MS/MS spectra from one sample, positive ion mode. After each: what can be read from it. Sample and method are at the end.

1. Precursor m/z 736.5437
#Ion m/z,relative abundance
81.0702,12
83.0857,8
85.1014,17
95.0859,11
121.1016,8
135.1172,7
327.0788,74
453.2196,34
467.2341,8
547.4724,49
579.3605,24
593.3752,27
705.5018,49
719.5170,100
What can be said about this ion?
Neutral losses: NH3 to 719.5170, CH5N to 705.5018. Tentative composition C46H75NO4P+. Another ion of the same compound would help confirm this. Confidence 0.66. It comes off at 11.8 min.

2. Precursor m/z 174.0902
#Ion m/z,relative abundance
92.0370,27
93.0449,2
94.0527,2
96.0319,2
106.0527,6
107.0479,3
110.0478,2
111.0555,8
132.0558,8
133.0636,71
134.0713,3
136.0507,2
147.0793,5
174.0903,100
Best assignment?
By mass alone: 132.0558 C7H6N3+. It comes off at 11.8 min.

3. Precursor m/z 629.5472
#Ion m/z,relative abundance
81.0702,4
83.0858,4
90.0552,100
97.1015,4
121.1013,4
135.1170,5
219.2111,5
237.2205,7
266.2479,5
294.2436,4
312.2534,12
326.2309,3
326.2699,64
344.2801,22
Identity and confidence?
Candidate ion formulas, none certain: C36H73N2O6+ (87% of fragment height). Under C36H73N2O6+: fragment formulas: 344.2801 C19H38NO4+, 326.2699 C19H36NO3+, 312.2534 C18H34NO3+, 90.0552 C3H8NO2+. It comes off at 11.8 min.

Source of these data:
Source given for the study: environmental samples
Acquired on: Q Exactive
Study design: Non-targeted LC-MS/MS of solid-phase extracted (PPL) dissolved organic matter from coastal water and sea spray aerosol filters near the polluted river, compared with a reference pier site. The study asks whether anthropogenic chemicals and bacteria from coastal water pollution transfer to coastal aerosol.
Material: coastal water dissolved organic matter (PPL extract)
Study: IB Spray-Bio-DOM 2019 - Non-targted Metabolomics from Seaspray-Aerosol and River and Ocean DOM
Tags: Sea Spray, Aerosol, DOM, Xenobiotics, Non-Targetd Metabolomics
